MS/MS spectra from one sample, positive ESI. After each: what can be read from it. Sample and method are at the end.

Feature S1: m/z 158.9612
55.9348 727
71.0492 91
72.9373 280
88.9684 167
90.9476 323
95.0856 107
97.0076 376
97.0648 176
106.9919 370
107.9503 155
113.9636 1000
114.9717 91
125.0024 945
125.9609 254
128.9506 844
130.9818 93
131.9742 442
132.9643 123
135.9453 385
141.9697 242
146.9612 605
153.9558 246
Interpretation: Reads as inorganic or metal-containing ion. Estimated probability 0.80. Retention 0.4 min.

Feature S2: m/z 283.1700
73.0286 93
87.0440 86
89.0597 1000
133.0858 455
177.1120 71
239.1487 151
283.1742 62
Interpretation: Fragments with one fitting formula: 89.0597 C4H9O2+, 87.0440 C4H7O2+, 73.0286 C3H5O2+. Commonly read as 89.0597 (polyethylene glycol unit), though other structures fit. Retention 0.5 min.

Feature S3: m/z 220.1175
56.9652 159
60.0448 901 "C2H6NO+ loss of C7H12O4"
73.0285 114 "C3H5O2+ loss of C6H13NO3"
86.0964 508 "C5H12N+ loss of C4H6O5"
87.0440 1000 "C4H7O2+ loss of C5H11NO3"
88.0472 85
90.0549 543 "C3H8NO2+ loss of C6H10O3"
90.9767 97
97.0283 93 "C5H5O2+ loss of C4H13NO3"
132.1018 759 "C6H14NO2+ loss of C3H4O3"
154.9319 129
172.9426 374
173.1283 399
174.9377 134
184.0967 98 "C9H14NO3+ loss of 2 H2O"
185.0808 87 "C9H13O4+ loss of H2O + NH3"
190.9531 448
192.9491 115
197.9917 119
201.1230 83
202.1069 176 "C9H16NO4+ loss of H2O"
220.1169 192 "C9H18NO5+ precursor"
Interpretation: Ion C9H18NO5+, likely [M+H]+ of C9H17NO5; structure open. Estimated probability 0.76. Retention 0.6 min.

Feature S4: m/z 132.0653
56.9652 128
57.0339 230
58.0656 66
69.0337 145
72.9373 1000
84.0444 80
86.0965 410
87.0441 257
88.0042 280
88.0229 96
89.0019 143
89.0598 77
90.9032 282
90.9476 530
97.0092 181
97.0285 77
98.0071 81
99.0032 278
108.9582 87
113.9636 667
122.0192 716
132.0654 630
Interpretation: Ion formula probably C5H10NO3+. Much of the strong signal is not assigned to this ion. Retention 0.5 min.

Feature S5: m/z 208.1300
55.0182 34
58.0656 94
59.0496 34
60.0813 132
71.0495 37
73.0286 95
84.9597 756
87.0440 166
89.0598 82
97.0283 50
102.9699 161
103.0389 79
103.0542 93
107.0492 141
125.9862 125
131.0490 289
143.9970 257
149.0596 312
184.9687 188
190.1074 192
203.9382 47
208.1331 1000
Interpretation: Ion formula probably C12H18NO2+. Retention 0.6 min.

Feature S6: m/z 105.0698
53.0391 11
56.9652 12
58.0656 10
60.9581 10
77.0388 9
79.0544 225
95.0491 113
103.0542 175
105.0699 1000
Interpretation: Ion formula C8H9+; adduct and structure open. May be an in-source fragment. Retention 0.6 min.

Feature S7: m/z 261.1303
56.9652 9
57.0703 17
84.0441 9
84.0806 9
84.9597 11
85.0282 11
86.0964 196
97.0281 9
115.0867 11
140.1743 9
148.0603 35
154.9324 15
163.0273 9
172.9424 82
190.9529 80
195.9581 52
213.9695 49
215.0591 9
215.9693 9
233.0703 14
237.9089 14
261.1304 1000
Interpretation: Reads as inorganic or metal-containing ion. A better scan would help confirm this. Estimated probability 0.78. Retention 0.4 min.

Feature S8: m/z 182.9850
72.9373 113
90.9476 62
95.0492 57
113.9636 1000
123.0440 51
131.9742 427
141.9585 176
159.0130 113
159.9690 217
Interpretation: Reads as inorganic or metal-containing ion. Estimated probability 0.80. Retention 0.4 min.

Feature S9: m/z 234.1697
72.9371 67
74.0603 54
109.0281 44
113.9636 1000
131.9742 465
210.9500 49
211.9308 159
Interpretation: Ion formula C11H24NO4+; adduct and structure open. A better scan would help confirm this. Much of the strong signal is not assigned to this ion. Retention 0.5 min.

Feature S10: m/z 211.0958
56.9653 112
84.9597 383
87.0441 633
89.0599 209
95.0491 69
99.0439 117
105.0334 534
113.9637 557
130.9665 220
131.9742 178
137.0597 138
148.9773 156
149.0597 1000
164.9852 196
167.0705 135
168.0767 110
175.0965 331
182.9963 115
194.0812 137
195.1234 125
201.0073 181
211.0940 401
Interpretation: [M+H]+ of C11H14O4; a weak lead is 2-(2-Hydroxyethoxy)ethyl benzoate, O=C(OCCOCCO)c1ccccc1 or something close to it. Retention 0.5 min.

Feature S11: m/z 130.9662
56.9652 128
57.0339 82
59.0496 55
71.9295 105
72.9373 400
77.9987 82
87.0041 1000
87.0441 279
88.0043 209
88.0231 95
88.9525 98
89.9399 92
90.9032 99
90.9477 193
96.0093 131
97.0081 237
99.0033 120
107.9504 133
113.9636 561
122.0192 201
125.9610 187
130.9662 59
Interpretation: Probably not a sample metabolite as such: iron adduct ion, FeC2H5NO2+. Estimated probability 0.97. Retention 0.6 min.

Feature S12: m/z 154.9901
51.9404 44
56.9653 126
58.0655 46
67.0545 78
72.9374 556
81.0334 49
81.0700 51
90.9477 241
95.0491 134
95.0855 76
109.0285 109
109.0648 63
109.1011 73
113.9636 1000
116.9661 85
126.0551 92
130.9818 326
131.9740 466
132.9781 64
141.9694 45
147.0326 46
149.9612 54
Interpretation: Reads as inorganic or metal-containing ion. Estimated probability 0.80. Retention 0.4 min.

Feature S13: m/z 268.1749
73.0286 844 "C3H5O2+ loss of C8H21NO4"
89.0597 644 "C4H9O2+ loss of C7H17NO4"
117.0545 68 "C5H9O3+ loss of C6H17NO3"
120.0806 45
133.0858 318 "C6H13O3+ loss of C5H13NO3"
136.0615 75
137.0458 75
152.0567 1000
153.0412 79
195.1224 81 "C8H19O5+ loss of C3H7NO"
239.1492 58 "C10H23O6+ loss of CH3N"
Interpretation: Ion C11H26NO6+, likely [M+NH4]+ of C11H22O6; structure open. Estimated probability 0.93. Retention 0.4 min.
Ranked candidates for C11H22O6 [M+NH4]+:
CCOCCOCCOCCOCCOC=O (in silico), p=0.10
3-[2-[2-[2-(2-hydroxyethoxy)ethoxy]ethoxy]ethoxy]propanal, O=CCCOCCOCCOCCOCCO, p=0.09
2-[2-[2-[2-(oxiran-2-ylmethoxy)ethoxy]ethoxy]ethoxy]ethanol, OCCOCCOCCOCCOCC1CO1, p=0.04
something else, p=0.77

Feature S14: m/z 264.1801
73.0287 189 "C3H5O2+ loss of C9H21NO3"
84.9598 64
87.0440 1000 "C4H7O2+ loss of C8H19NO3"
88.0476 51
95.0854 72 "C7H11+ loss of C5H15NO5"
98.9754 60
99.0440 59 "C5H7O2+ loss of C7H19NO3"
149.0322 56
165.0907 58 "C10H13O2+ loss of C2H13NO3"
170.9963 89
172.9424 56
183.1011 171 "C10H15O3+ loss of C2H11NO2"
201.0068 58
219.0186 98
222.8996 49
237.0290 58
240.9092 89
247.0137 49
Interpretation: Ion formula probably C12H26NO5+. Estimated probability 0.70. Retention 0.5 min.

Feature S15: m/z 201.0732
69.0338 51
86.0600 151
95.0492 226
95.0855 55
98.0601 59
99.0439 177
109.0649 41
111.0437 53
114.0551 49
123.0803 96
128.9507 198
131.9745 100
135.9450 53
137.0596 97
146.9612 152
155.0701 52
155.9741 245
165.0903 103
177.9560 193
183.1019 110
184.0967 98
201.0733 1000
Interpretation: Reads as inorganic or metal-containing ion. A better scan would help confirm this. Estimated probability 0.78. Retention 0.6 min.

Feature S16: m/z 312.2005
73.0286 955 "C3H5O2+"
74.0320 51
87.0441 61 "C4H7O2+"
89.0597 1000 "C4H9O2+"
90.0630 53
133.0858 480 "C6H13O3+ loss of C7H17NO4"
177.1120 106 "C8H17O4+ loss of C5H13NO3"
180.0878 195
239.1489 200 "C10H23O6+ loss of C3H7NO"
283.1750 63 "C12H27O7+ loss of CH3N"
Interpretation: Ion C13H30NO7+, likely [M+NH4]+ of C13H26O7; structure open. A better scan would help confirm this. Estimated probability 0.80. Retention 0.5 min.
Ranked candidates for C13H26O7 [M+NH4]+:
O=CCCOCCOCCOCCOCCOCCO (in silico), p=0.14
OCCOCCOCCOCCOCCOCC1CO1, p=0.05
something else, p=0.81

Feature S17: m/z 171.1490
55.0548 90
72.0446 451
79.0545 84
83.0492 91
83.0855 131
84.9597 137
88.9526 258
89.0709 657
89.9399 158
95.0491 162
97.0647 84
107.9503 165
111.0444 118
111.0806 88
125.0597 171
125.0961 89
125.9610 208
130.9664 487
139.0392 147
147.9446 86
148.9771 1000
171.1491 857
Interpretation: Ion formula probably C9H19N2O+. Much of the strong signal is not assigned to this ion. Retention 0.5 min.

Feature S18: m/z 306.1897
69.9469 123
87.0440 1000 "C4H7O2+"
95.0503 122
123.9243 142
127.0390 206 "C6H7O3+ loss of C8H21NO3"
139.0386 148 "C7H7O3+ loss of C7H21NO3"
214.0581 142
244.9717 127
Interpretation: Ion formula probably C14H28NO6+. A better scan would help confirm this. Estimated probability 0.84. Retention 0.6 min.

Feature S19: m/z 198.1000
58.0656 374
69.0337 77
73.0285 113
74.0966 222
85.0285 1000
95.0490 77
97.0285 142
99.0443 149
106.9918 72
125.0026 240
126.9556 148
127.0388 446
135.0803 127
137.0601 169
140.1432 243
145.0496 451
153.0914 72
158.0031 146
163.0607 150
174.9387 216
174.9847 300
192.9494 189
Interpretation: Fragments with one fitting formula: 74.0966 C4H12N+, 58.0656 C3H8N+. Retention 0.5 min.

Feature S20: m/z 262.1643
83.0349 52
84.9599 128
86.0966 140
87.0441 1000 "C4H7O2+ loss of C8H17NO3"
99.0444 93 "C5H7O2+ loss of C7H17NO3"
142.9390 369
164.9206 590
174.9386 70
197.1296 71
197.9542 67
202.0166 61
234.9921 60
Interpretation: Ion formula probably C12H24NO5+. Estimated probability 0.66. Retention 0.5 min.

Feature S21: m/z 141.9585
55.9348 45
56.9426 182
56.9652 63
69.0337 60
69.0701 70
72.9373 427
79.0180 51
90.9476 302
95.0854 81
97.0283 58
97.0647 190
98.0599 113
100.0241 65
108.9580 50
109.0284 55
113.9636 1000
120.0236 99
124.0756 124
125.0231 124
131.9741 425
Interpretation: Probably not a sample metabolite as such: iron adduct ion, FeC3H4NO2+. Estimated probability 0.97. Retention 0.4 min.

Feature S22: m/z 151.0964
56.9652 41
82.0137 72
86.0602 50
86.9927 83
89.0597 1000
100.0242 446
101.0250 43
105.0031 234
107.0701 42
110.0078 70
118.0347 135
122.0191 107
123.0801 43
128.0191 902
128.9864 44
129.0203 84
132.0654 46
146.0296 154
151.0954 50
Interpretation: Ion C6H15O4+, likely [M+H]+ of C6H14O4; structure open. Much of the strong signal is not assigned to this ion. Retention 0.4 min.

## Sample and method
Source given for the study: environmental samples
MS platform: Q Exactive
Preparation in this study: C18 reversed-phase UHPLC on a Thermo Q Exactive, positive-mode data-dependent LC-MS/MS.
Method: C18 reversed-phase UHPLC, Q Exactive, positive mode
Study: EMP 500 Metabolomics
Repository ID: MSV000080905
